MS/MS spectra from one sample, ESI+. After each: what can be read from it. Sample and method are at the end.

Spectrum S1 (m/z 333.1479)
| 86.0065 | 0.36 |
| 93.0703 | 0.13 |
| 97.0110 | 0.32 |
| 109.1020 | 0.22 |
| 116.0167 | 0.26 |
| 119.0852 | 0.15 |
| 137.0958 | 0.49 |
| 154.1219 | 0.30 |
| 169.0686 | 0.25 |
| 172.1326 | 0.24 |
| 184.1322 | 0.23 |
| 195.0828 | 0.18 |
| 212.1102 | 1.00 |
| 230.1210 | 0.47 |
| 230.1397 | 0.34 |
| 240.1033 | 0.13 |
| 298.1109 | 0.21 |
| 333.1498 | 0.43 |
Fragment formulas: 230.1210 C11H20NO2S+, 137.0958 C9H13O+, 86.0065 C3H4NS+. C14H25N2O5S+; most likely C14H24N2O5S as [M+H]+. No structure assigned. Class: Carboxylic acids and derivatives. Estimated probability 0.90.
Structure candidates for C14H24N2O5S [M+H]+, most likely first: 0.17 O=C(O)CCCCCCCC1NC(C(=O)NCC(=O)O)CS1 (in silico); 0.83 other

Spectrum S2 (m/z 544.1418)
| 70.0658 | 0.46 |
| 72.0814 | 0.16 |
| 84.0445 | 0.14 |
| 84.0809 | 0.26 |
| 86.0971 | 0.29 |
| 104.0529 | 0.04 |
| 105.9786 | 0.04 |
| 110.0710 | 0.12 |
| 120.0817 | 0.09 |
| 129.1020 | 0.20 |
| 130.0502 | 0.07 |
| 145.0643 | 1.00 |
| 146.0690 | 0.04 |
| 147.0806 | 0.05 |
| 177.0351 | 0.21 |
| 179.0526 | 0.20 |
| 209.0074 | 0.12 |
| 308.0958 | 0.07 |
Low-mass fragments fit 130.0502 C5H8NO3+, 120.0817 C8H10N+, 86.0971 C5H12N+, 84.0809 C5H10N+, 84.0445 C4H6NO+, 72.0814 C4H10N+, 70.0658 C4H8N+. Commonly read as 86.0971 (leucine or isoleucine immonium), 84.0809 (lysine or pipecolate immonium), 70.0658 (proline immonium), though other structures fit. No confident formula. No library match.

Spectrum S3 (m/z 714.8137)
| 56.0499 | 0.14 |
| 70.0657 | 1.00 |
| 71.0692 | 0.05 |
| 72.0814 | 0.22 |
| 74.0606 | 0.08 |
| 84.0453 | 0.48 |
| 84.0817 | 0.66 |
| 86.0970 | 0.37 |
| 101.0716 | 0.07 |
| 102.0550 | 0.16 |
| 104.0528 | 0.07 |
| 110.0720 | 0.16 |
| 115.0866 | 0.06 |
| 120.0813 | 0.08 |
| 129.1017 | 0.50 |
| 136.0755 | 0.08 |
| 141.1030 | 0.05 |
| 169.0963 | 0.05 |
Low-mass fragments fit 110.0720 C5H8N3+, 102.0550 C4H8NO2+, 86.0970 C5H12N+, 84.0817 C5H10N+, 84.0453 C4H6NO+, 72.0814 C4H10N+, 70.0657 C4H8N+, 56.0499 C3H6N+. Commonly read as 110.0720 (histidine immonium), 86.0970 (leucine or isoleucine immonium), 84.0817 (lysine or pipecolate immonium), though other structures fit. No confident formula. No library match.

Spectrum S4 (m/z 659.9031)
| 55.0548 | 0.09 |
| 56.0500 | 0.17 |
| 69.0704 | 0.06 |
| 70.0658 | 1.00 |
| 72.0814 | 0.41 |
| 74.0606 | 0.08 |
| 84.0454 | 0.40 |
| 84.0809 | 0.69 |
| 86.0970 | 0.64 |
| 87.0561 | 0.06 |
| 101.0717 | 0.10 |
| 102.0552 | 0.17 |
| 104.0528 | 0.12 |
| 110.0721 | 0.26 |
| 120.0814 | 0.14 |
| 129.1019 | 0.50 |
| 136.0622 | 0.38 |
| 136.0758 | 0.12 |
Low-mass fragments fit 136.0622 C5H6N5+, 110.0721 C5H8N3+, 102.0552 C4H8NO2+, 86.0970 C5H12N+, 84.0809 C5H10N+, 72.0814 C4H10N+, 70.0658 C4H8N+, 56.0500 C3H6N+. Commonly read as 136.0622 (protonated adenine), 110.0721 (histidine immonium), 86.0970 (leucine or isoleucine immonium), though other structures fit. No confident formula. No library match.

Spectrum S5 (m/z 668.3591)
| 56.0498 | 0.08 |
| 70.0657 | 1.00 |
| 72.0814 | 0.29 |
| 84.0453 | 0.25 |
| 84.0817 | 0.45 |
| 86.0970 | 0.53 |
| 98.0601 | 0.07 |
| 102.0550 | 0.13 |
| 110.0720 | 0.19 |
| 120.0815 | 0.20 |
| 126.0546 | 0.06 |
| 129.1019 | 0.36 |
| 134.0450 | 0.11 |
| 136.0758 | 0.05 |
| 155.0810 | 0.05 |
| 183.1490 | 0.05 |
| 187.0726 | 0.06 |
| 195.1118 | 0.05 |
Low-mass fragments fit 120.0815 C8H10N+, 110.0720 C5H8N3+, 102.0550 C4H8NO2+, 86.0970 C5H12N+, 84.0817 C5H10N+, 84.0453 C4H6NO+, 72.0814 C4H10N+, 70.0657 C4H8N+. Commonly read as 120.0815 (phenylalanine immonium), 110.0720 (histidine immonium), 86.0970 (leucine or isoleucine immonium), though other structures fit. Ranked ion formulas (unconfirmed): C42H46N5O3+ 0.08. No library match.

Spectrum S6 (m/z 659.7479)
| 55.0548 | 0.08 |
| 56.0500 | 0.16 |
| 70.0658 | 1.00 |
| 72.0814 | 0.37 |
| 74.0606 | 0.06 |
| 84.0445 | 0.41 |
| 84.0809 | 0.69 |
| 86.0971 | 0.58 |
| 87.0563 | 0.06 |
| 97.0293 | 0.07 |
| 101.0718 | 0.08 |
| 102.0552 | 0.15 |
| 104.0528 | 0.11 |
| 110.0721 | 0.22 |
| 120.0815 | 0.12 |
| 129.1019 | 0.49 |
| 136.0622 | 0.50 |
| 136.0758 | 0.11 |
Low-mass fragments fit 136.0622 C5H6N5+, 110.0721 C5H8N3+, 86.0971 C5H12N+, 84.0809 C5H10N+, 84.0445 C4H6NO+, 72.0814 C4H10N+, 70.0658 C4H8N+, 56.0500 C3H6N+. Commonly read as 136.0622 (protonated adenine), 110.0721 (histidine immonium), 86.0971 (leucine or isoleucine immonium), though other structures fit. No confident formula. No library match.

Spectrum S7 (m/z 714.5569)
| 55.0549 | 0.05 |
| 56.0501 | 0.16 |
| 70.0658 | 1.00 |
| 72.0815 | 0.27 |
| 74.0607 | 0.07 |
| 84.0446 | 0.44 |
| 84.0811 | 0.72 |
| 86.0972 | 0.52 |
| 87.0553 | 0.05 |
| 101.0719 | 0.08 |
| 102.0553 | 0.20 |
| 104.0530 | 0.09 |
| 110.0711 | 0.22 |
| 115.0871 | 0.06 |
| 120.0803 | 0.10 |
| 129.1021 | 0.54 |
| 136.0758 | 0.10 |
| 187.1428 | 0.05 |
Low-mass fragments fit 102.0553 C4H8NO2+, 101.0719 C4H9N2O+, 86.0972 C5H12N+, 84.0811 C5H10N+, 84.0446 C4H6NO+, 72.0815 C4H10N+, 70.0658 C4H8N+, 56.0501 C3H6N+. Commonly read as 86.0972 (leucine or isoleucine immonium), 84.0811 (lysine or pipecolate immonium), 84.0446 (glutamate or glutamine fragment), though other structures fit. No confident formula. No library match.

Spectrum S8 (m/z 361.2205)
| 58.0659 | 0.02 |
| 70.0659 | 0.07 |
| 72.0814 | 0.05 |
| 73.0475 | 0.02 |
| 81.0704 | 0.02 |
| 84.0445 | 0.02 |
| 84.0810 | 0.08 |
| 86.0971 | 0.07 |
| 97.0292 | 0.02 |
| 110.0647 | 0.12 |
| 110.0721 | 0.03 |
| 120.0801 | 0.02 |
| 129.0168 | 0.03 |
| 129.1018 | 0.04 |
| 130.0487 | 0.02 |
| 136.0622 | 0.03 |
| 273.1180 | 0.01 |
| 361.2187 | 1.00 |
Low-mass fragments fit 136.0622 C5H6N5+, 110.0721 C5H8N3+, 97.0292 C5H5O2+, 86.0971 C5H12N+, 84.0810 C5H10N+, 84.0445 C4H6NO+, 72.0814 C4H10N+, 70.0659 C4H8N+. Commonly read as 136.0622 (protonated adenine), 110.0721 (histidine immonium), 86.0971 (leucine or isoleucine immonium), though other structures fit. No confident formula. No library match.

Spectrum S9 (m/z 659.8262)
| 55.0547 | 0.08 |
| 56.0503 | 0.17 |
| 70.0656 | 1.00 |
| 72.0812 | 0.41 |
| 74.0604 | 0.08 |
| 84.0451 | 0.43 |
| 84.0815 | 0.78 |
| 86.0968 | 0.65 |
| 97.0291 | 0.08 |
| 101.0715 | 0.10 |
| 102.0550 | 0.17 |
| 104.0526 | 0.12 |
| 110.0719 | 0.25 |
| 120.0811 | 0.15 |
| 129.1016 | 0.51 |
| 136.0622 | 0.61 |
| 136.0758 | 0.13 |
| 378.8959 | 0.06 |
Low-mass fragments fit 136.0622 C5H6N5+, 110.0719 C5H8N3+, 102.0550 C4H8NO2+, 86.0968 C5H12N+, 84.0815 C5H10N+, 84.0451 C4H6NO+, 72.0812 C4H10N+, 70.0656 C4H8N+. Commonly read as 136.0622 (protonated adenine), 110.0719 (histidine immonium), 86.0968 (leucine or isoleucine immonium), though other structures fit. No confident formula. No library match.

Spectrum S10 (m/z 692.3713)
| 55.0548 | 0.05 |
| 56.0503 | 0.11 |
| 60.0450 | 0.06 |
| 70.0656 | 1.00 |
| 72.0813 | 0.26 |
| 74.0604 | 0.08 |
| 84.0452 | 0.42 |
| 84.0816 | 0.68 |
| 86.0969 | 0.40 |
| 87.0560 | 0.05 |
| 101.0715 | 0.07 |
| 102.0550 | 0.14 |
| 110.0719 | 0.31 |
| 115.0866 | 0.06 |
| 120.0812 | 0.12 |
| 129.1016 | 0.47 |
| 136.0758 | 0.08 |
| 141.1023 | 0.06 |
Low-mass fragments fit 120.0812 C8H10N+, 110.0719 C5H8N3+, 102.0550 C4H8NO2+, 86.0969 C5H12N+, 84.0816 C5H10N+, 84.0452 C4H6NO+, 72.0813 C4H10N+, 70.0656 C4H8N+. Commonly read as 110.0719 (histidine immonium), 86.0969 (leucine or isoleucine immonium), 84.0816 (lysine or pipecolate immonium), though other structures fit. No confident formula. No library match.

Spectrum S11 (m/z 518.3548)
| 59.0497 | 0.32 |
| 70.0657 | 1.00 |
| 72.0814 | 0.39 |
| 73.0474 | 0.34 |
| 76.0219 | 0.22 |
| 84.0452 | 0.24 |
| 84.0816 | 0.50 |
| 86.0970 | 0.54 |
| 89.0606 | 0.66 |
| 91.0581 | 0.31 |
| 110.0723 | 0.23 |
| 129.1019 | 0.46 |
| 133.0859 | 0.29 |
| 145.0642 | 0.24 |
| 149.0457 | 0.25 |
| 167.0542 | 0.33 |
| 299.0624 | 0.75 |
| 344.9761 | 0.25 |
Low-mass fragments fit 89.0606 C4H9O2+, 86.0970 C5H12N+, 84.0816 C5H10N+, 84.0452 C4H6NO+, 72.0814 C4H10N+, 70.0657 C4H8N+, 59.0497 C3H7O+. Commonly read as 89.0606 (polyethylene glycol unit), 86.0970 (leucine or isoleucine immonium), 84.0816 (lysine or pipecolate immonium), though other structures fit. No confident formula. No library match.

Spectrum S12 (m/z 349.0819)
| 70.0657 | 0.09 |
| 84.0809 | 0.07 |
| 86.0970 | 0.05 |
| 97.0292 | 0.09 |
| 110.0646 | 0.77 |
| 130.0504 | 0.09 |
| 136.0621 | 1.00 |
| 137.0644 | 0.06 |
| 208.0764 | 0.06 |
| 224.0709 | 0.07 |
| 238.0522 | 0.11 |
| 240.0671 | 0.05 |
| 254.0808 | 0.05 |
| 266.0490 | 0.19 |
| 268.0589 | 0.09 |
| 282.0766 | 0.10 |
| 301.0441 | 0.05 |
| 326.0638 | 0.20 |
Low-mass fragments fit 136.0621 C5H6N5+, 130.0504 C5H8NO3+, 97.0292 C5H5O2+, 86.0970 C5H12N+, 84.0809 C5H10N+, 70.0657 C4H8N+. Commonly read as 136.0621 (protonated adenine), though other structures fit. No confident formula. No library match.

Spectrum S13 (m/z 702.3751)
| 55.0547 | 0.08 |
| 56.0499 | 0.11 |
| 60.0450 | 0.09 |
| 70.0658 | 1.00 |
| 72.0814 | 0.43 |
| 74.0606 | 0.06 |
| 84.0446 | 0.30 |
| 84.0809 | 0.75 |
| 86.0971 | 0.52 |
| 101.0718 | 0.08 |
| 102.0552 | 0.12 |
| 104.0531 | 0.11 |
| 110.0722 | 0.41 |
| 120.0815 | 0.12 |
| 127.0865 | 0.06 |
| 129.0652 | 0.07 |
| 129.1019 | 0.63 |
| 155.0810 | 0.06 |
Low-mass fragments fit 120.0815 C8H10N+, 110.0722 C5H8N3+, 102.0552 C4H8NO2+, 86.0971 C5H12N+, 84.0809 C5H10N+, 84.0446 C4H6NO+, 72.0814 C4H10N+, 70.0658 C4H8N+. Commonly read as 110.0722 (histidine immonium), 86.0971 (leucine or isoleucine immonium), 84.0809 (lysine or pipecolate immonium), though other structures fit. No confident formula. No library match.

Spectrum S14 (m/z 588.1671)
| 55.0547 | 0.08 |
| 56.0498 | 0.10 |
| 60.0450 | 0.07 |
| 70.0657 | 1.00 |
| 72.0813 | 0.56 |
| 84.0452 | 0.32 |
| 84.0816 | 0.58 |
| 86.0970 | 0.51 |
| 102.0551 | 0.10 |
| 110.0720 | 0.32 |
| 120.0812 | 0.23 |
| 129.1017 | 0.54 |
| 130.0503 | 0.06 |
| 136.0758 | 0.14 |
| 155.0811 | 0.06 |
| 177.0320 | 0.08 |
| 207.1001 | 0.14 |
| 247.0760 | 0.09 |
Low-mass fragments fit 120.0812 C8H10N+, 110.0720 C5H8N3+, 102.0551 C4H8NO2+, 86.0970 C5H12N+, 84.0816 C5H10N+, 84.0452 C4H6NO+, 72.0813 C4H10N+, 70.0657 C4H8N+. Commonly read as 120.0812 (phenylalanine immonium), 110.0720 (histidine immonium), 86.0970 (leucine or isoleucine immonium), though other structures fit. No confident formula. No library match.

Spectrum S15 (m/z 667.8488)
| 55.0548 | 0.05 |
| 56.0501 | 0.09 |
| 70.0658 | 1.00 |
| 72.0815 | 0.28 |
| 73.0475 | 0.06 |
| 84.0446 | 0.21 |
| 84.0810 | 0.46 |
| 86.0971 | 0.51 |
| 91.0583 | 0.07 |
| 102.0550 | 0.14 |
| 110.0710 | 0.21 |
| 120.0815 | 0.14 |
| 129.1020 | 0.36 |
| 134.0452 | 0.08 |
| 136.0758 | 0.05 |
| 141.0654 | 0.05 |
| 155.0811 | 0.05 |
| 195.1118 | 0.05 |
Low-mass fragments fit 120.0815 C8H10N+, 102.0550 C4H8NO2+, 86.0971 C5H12N+, 84.0810 C5H10N+, 84.0446 C4H6NO+, 72.0815 C4H10N+, 70.0658 C4H8N+, 56.0501 C3H6N+. Commonly read as 86.0971 (leucine or isoleucine immonium), 84.0810 (lysine or pipecolate immonium), 84.0446 (glutamate or glutamine fragment), though other structures fit. No confident formula. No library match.

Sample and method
Study organism: Rattus norvegicus
MS platform: Thermo Q Exactive HF-X Orbitrap
Method: positive ion mode, reversed phase HSS T3
Run details: material: Rat H9C2 cell line; chromatography: Reversed phase; ACQUITY UPLC HSS T3 (100 x 2.1mm,1.8um)
Project: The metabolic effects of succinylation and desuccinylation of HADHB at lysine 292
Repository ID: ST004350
